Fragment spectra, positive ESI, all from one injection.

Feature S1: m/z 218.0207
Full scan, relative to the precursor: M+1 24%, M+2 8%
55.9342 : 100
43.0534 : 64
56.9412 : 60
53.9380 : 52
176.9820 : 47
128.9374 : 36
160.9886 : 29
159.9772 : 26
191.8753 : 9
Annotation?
Reads as inorganic or metal-containing ion. Retention 25.4 min. CE 20.

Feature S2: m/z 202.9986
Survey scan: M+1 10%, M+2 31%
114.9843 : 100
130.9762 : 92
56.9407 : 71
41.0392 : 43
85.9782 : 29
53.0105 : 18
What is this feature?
Reads as inorganic or metal-containing ion. Retention 25.4 min. CE 20.

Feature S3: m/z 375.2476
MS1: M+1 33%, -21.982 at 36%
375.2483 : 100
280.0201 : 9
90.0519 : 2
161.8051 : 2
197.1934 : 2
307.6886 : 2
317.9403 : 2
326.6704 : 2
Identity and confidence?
Tentative composition C21H36NaO4+. This ion alone may not settle the call. Retention 25.4 min. CE 20.

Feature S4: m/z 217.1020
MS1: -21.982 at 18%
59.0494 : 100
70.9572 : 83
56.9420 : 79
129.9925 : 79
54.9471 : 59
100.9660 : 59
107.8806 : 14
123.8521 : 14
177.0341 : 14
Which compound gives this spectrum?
Reads as inorganic or metal-containing ion. A better scan would help confirm this. Retention 25.4 min. CE 20.

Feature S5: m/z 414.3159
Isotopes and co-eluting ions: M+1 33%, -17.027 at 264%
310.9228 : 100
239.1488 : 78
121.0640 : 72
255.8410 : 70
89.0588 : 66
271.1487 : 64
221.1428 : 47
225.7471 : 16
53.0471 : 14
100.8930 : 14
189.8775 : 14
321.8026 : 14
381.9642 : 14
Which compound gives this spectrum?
Tentative composition C23H44NO5+. A better scan would help confirm this. Much of the strong signal is not assigned to this ion. Retention 25.4 min. CE 20.

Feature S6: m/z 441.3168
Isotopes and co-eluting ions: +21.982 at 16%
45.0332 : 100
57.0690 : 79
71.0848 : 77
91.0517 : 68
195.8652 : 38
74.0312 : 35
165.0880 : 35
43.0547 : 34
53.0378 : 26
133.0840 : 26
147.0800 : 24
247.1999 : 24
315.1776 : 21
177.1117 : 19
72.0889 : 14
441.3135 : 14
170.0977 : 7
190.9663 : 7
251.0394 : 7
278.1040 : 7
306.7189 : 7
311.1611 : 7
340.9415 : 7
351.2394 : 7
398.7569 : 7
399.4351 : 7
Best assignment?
Tentative composition C25H45O6+. A better scan would help confirm this. Retention 25.4 min. CE 20.
Candidates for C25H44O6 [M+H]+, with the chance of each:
  29% CCCCCCCCCc1ccc(OCCOCCOCCOCCOCCO)cc1
  4% CCCCCCCCCc1ccccc1OCCOCCOCCOCCOCCO
  67% none of these
Assigned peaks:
  43.0547 = C3H7+
  45.0332 = C2H5O+
  53.0378 = C4H5+
  57.0690 = C4H9+
  71.0848 = C5H11+
  147.0800 = C10H11O+
  315.1776 = C16H27O6+
  441.3135 = C25H45O6+ precursor

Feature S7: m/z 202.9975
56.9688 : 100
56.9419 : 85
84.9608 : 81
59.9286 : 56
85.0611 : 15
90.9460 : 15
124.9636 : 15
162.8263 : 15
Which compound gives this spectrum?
Reads as inorganic or metal-containing ion. Retention 25.4 min. CE 20.

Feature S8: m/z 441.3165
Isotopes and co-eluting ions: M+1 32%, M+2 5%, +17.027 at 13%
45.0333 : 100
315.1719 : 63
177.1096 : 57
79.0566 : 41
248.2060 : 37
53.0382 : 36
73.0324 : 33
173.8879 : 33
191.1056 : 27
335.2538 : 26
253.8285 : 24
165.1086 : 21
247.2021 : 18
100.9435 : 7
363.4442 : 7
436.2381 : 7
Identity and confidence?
Tentative composition C25H45O6+. A better scan would help confirm this. Much of the strong signal is not assigned to this ion. Retention 25.4 min. CE 20.

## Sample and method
Organism or sample type: Homo sapiens
Acquired on: Bruker TIMS tof MS
Study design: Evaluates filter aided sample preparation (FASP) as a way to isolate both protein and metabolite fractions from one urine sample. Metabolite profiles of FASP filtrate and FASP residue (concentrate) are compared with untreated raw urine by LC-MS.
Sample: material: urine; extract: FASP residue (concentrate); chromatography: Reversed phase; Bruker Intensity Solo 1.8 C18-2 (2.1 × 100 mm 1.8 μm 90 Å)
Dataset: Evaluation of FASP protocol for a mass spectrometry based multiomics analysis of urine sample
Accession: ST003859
